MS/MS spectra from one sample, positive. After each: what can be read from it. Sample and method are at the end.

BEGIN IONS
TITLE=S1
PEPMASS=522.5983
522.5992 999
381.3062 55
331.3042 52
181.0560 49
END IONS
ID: Best ion formula, uncertain: C36H76N+. Elutes at 9.0 min.

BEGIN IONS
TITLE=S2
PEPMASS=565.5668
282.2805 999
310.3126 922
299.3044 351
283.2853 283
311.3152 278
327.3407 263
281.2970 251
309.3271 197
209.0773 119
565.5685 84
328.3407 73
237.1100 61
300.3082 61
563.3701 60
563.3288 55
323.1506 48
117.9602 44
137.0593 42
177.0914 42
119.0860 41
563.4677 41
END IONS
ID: Likely N-[2-(hexadecanoylamino)ethyl]octadecanamide, CCCCCCCCCCCCCCCCCC(=O)NCCNC(=O)CCCCCCCCCCCCCCC or a close isomer (C36H72N2O2, [M+H]+). Estimated probability 0.72. Elutes at 10.7 min.
Fragment ions: 119.0860 = C9H11+; 137.0593 = C8H9O2+; 281.2970 = C18H37N2+; 282.2805 = C18H36NO+; 299.3044 = C18H39N2O+; 309.3271 = C20H41N2+; 310.3126 = C20H40NO+; 327.3407 = C20H43N2O+; 565.5685 = C36H73N2O2+ (precursor)
Ranked candidates for C36H72N2O2 [M+H]+: N-[2-(hexadecanoylamino)ethyl]octadecanamide, CCCCCCCCCCCCCCCCCC(=O)NCCNC(=O)CCCCCCCCCCCCCCC, p=72%; other, p=28%

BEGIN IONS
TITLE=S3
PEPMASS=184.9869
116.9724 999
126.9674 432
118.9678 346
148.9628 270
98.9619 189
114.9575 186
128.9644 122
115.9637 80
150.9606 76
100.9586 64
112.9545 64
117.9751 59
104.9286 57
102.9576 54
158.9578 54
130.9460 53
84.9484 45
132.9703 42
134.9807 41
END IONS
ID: Reads as inorganic or metal-containing ion. Estimated probability 0.80. Elutes at 11.0 min.

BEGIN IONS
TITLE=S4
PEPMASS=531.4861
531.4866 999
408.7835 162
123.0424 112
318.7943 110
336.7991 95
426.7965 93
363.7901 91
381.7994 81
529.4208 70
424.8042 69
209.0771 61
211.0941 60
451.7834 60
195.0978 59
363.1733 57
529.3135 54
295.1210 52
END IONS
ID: The ion is C32H64N2NaO2+. This ion alone may not settle the call. Elutes at 10.8 min.

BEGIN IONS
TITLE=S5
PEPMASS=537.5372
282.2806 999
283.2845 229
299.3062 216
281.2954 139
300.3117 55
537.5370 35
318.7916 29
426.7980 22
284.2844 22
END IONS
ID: Ion C34H69N2O2+, likely [M+H]+ of C34H68N2O2; structure open. A better scan would help confirm this. Estimated probability 0.72. Elutes at 11.6 min.
Fragment ions: 281.2954 = C18H37N2+; 282.2806 = C18H36NO+; 299.3062 = C18H39N2O+; 537.5370 = C34H69N2O2+ (precursor)
Ranked candidates for C34H68N2O2 [M+H]+: N-[2-(hexadecanoylamino)ethyl]hexadecanamide, CCCCCCCCCCCCCCCC(=O)NCCNC(=O)CCCCCCCCCCCCCCC, p=32%; 2-hexyl-N-[2-(2-hexyldecanoylamino)ethyl]decanamide, CCCCCCCCC(CCCCCC)C(=O)NCCNC(=O)C(CCCCCC)CCCCCCCC, p=5%; other, p=63%

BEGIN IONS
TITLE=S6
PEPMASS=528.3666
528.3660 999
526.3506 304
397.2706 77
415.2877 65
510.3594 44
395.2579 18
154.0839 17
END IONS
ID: The ion is C30H51NNaO5+. Elutes at 6.5 min.

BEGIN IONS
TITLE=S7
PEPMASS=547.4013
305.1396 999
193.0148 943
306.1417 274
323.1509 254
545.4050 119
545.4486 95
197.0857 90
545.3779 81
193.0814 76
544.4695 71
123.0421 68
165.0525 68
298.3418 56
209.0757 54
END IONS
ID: Ion C33H55O6+, likely [M+H]+ of C33H54O6; structure open. Likely class: Benzene and substituted derivatives. Estimated probability 0.97. Elutes at 10.9 min.
Fragment ions: 193.0148 = C9H5O5+; 305.1396 = C17H21O5+; 323.1509 = C17H23O6+
Ranked candidates for C33H54O6 [M+H]+: Tris(2-ethylhexyl)trimellitate, CCCCC(CC)COC(=O)c1ccc(C(=O)OCC(CC)CCCC)c(C(=O)OCC(CC)CCCC)c1, p=27%; trioctyl benzene-1,2,4-tricarboxylate, CCCCCCCCOC(=O)c1ccc(C(=O)OCCCCCCCC)c(C(=O)OCCCCCCCC)c1, p=19%; tris(6-methylheptyl) benzene-1,2,4-tricarboxylate, CC(C)CCCCCOC(=O)c1ccc(C(=O)OCCCCCC(C)C)c(C(=O)OCCCCCC(C)C)c1, p=5%; trioctan-2-yl benzene-1,2,4-tricarboxylate, CCCCCCC(C)OC(=O)c1ccc(C(=O)OC(C)CCCCCC)c(C(=O)OC(C)CCCCCC)c1, p=4%; other, p=45%

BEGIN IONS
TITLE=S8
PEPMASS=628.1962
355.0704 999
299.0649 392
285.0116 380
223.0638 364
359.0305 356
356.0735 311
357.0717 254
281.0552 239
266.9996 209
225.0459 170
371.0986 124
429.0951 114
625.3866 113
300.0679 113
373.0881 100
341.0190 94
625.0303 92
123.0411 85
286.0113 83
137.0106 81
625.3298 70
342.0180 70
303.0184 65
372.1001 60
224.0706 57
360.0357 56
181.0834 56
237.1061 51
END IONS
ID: Reads as siloxane background ion. Estimated probability 0.95. Elutes at 9.2 min.

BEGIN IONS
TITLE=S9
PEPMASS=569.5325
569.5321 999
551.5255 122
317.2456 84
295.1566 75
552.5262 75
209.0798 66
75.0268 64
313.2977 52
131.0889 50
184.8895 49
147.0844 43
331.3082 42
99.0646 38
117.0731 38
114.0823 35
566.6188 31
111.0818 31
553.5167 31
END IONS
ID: Best ion formula, uncertain: C39H69O2+. A better scan would help confirm this. Elutes at 8.6 min.

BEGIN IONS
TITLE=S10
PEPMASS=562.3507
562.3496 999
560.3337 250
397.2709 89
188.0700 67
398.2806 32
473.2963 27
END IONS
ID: The ion is C33H49NNaO5+. Elutes at 6.6 min.

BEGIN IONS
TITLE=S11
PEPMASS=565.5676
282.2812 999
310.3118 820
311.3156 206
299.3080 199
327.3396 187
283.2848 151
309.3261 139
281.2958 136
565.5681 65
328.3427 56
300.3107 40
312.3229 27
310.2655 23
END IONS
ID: Likely N-[2-(hexadecanoylamino)ethyl]octadecanamide, CCCCCCCCCCCCCCCCCC(=O)NCCNC(=O)CCCCCCCCCCCCCCC or a close isomer (C36H72N2O2, [M+H]+). Likely class: Fatty Acyls. Estimated probability 0.73. Elutes at 10.2 min.
Fragment ions: 281.2958 = C18H37N2+; 282.2812 = C18H36NO+; 299.3080 = C18H39N2O+; 309.3261 = C20H41N2+; 310.3118 = C20H40NO+; 327.3396 = C20H43N2O+; 565.5681 = C36H73N2O2+ (precursor)
Ranked candidates for C36H72N2O2 [M+H]+: N-[2-(hexadecanoylamino)ethyl]octadecanamide, CCCCCCCCCCCCCCCCCC(=O)NCCNC(=O)CCCCCCCCCCCCCCC, p=73%; other, p=27%

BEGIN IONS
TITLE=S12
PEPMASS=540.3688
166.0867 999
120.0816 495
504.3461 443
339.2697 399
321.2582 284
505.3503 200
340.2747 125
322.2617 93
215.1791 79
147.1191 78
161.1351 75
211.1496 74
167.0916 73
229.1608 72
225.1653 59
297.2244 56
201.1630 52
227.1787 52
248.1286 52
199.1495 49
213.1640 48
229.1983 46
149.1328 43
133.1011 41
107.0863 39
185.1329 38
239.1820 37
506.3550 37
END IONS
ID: Likely Phe-DCA, CC(CCC(=O)NC(Cc1ccccc1)C(=O)O)C1CCC2C3CCC4CC(O)CCC4(C)C3CC(O)C12C (C33H49NO5, [M+H]+). Likely class: Steroids and steroid derivatives. Estimated probability 0.73. Elutes at 6.6 min.
Fragment ions: 120.0816 = C8H10N+ phenylalanine immonium; 133.1011 = C10H13+; 147.1191 = C11H15+; 149.1328 = C11H17+; 166.0867 = C9H12NO2+ (*NC(Cc1ccccc1)C(=O)O); 199.1495 = C15H19+; 201.1630 = C15H21+; 211.1496 = C16H19+; 213.1640 = C16H21+; 215.1791 = C16H23+; 225.1653 = C17H21+; 227.1787 = C17H23+; 229.1608 = C16H21O+; 229.1983 = C17H25+; 248.1286 = C14H18NO3+ (*C(C)CCC(=O)NC(Cc1ccccc1)C(=O)O); 297.2244 = C21H29O+; 321.2582 = C24H33+; 339.2697 = C24H35O+; 504.3461 = C33H46NO3+ (2 H2O lost)
Ranked candidates for C33H49NO5 [M+H]+: Phe-DCA, CC(CCC(=O)NC(Cc1ccccc1)C(=O)O)C1CCC2C3CCC4CC(O)CCC4(C)C3CC(O)C12C, p=73%; Phenylalanine conjugated chenodeoxycholic acid, CC(CCC(=O)NC(Cc1ccccc1)C(=O)O)C1CCC2C3C(O)CC4CC(O)CCC4(C)C3CCC12C, p=4%; other, p=23%

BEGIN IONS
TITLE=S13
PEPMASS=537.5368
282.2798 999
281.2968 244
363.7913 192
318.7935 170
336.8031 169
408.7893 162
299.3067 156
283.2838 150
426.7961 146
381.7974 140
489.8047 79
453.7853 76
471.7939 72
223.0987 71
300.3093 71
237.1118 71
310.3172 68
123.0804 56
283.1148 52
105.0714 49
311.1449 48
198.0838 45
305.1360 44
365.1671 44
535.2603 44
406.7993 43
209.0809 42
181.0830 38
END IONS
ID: Best ion formula, uncertain: C34H69N2O2+. Estimated probability 0.54. Elutes at 10.7 min.
Fragment ions: 105.0714 = C8H9+; 123.0804 = C8H11O+; 281.2968 = C18H37N2+; 282.2798 = C18H36NO+; 299.3067 = C18H39N2O+
Ranked candidates for C34H68N2O2 [M+H]+: N-[2-(hexadecanoylamino)ethyl]hexadecanamide, CCCCCCCCCCCCCCCC(=O)NCCNC(=O)CCCCCCCCCCCCCCC, p=34%; other, p=66%

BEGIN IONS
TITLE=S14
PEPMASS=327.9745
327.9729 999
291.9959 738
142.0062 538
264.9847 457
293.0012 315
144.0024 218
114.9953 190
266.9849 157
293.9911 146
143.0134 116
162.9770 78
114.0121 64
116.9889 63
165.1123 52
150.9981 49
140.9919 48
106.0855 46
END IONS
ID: Ion C9H6Cl2F6NO+, likely [M+H]+ of C9H5Cl2F6NO; structure open. Estimated probability 0.88. Elutes at 6.7 min.
Fragment ions: 114.9953 = C5H4ClO+; 142.0062 = C6H5ClNO+; 264.9847 = C8H4ClF6O+ (CH2ClN lost); 291.9959 = C9H5ClF6NO+ (HCl lost); 327.9729 = C9H6Cl2F6NO+ (precursor)
Ranked candidates for C9H5Cl2F6NO [M+H]+: 2,5-dichloro-4-(1,1,2,3,3,3-hexafluoropropoxy)aniline, Nc1cc(Cl)c(OC(F)(F)C(F)C(F)(F)F)cc1Cl, p=48%; Nc1c(Cl)cc(OC(F)(F)C(F)C(F)(F)F)cc1Cl (in silico), p=3%; other, p=49%

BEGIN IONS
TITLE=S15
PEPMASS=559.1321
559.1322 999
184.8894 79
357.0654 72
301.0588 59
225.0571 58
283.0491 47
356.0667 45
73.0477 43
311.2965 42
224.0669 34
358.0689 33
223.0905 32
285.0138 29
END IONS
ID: Ion C25H27N4O7S2+, likely [M+H]+ of C25H26N4O7S2; structure open. A better scan would help confirm this. Estimated probability 0.71. Elutes at 8.6 min.
Fragment ions: 223.0905 = C11H15N2OS+; 224.0669 = C9H10N3O4+; 559.1322 = C25H27N4O7S2+ (precursor)
Ranked candidates for C25H26N4O7S2 [M+H]+: COc1cccc(C=NNC(=O)C2CN(S(=O)(=O)c3ccccc3)CCN2S(=O)(=O)c2ccccc2)c1O, p=26%; COc1cc(C=NNC(=O)C2CN(S(=O)(=O)c3ccccc3)CCN2S(=O)(=O)c2ccccc2)ccc1O, p=7%; other, p=67%

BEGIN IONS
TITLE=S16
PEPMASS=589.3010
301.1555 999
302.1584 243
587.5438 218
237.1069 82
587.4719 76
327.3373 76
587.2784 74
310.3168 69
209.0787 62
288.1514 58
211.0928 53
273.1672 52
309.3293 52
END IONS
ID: Ion C33H41N4O6+, likely [M+H]+ of C33H40N4O6; structure open. Likely class: Tetrapyrroles and derivatives. Estimated probability 0.79. Elutes at 9.3 min.
Fragment ions: 209.0787 = C6H13N2O6+; 211.0928 = C6H15N2O6+; 273.1672 = C21H21+; 288.1514 = C19H18N3+; 301.1555 = C17H21N2O3+
Ranked candidates for C33H40N4O6 [M+H]+: CCC1=C(C)C(=Cc2[nH]c(Cc3[nH]c(C=C4NC(=O)C(C)=C4CC)c(C)c3CCC(=O)O)c(CCC(=O)O)c2C)NC1=O, p=30%; CCC1=C(C)C(=O)N=C1Cc1[nH]c(Cc2[nH]c(CC3=NC(=O)C(C)=C3CC)c(C)c2CCC(=O)O)c(CCC(=O)O)c1C, p=10%; CCC1=C(C)C(=Cc2[nH]c(Cc3[nH]c(C=C4NC(=O)C(CC)=C4C)c(C)c3CCC(=O)O)c(CCC(=O)O)c2C)NC1=O, p=4%; CCC1=C(C)C(=O)NC1=Cc1[nH]c(Cc2[nH]c(C=C3NC(=O)C(C)=C3CC)c(CCC(=O)O)c2C)c(C)c1CCC(=O)O, p=3%; other, p=53%

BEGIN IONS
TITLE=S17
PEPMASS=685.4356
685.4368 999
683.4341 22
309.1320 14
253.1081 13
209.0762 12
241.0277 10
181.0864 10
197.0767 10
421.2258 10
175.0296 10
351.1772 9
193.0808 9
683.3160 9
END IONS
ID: Best ion formula, uncertain: C42H63NaO4P+. A better scan would help confirm this. Elutes at 11.4 min.

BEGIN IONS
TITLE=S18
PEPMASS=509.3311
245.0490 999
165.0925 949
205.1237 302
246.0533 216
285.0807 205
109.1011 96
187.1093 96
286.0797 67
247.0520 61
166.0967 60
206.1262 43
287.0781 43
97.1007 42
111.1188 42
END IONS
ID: Ion C29H49O5S+, likely [M+H]+ of C29H48O5S; structure open. Estimated probability 0.88. Elutes at 6.9 min.
Fragment ions: 97.1007 = C7H13+; 109.1011 = C8H13+; 111.1188 = C8H15+; 165.0925 = C10H13O2+; 205.1237 = C13H17O2+; 245.0490 = C10H13O5S+; 285.0807 = C13H17O5S+
Ranked candidates for C29H48O5S [M+H]+: Cc1c(C)c2c(c(C)c1OS(=O)(=O)O)CCC(C)(C=CCC(C)CCCC(C)CCCC(C)C)O2 (in silico), p=10%; other, p=90%

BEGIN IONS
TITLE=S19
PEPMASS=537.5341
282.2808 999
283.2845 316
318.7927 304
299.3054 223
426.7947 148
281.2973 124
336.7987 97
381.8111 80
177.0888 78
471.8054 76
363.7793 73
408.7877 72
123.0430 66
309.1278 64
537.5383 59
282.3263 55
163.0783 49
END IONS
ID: Tentatively N-[2-(hexadecanoylamino)ethyl]hexadecanamide, CCCCCCCCCCCCCCCC(=O)NCCNC(=O)CCCCCCCCCCCCCCC or a related isomer (C34H68N2O2, [M+H]+). Likely class: Fatty Acyls. Estimated probability 0.63. Elutes at 10.2 min.
Fragment ions: 281.2973 = C18H37N2+; 282.2808 = C18H36NO+; 299.3054 = C18H39N2O+; 537.5383 = C34H69N2O2+ (precursor)
Ranked candidates for C34H68N2O2 [M+H]+: N-[2-(hexadecanoylamino)ethyl]hexadecanamide, CCCCCCCCCCCCCCCC(=O)NCCNC(=O)CCCCCCCCCCCCCCC, p=63%; other, p=37%

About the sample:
Species: Acinonyx jubatus
Acquired on: maXis
Preparation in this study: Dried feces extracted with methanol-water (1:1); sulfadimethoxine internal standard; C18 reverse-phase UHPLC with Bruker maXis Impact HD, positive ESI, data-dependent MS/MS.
Sample: health: healthy; treatment: diet change to new meat diet; method: C18 positive ESI maXis; material: feces; time: Pre-transition
Study: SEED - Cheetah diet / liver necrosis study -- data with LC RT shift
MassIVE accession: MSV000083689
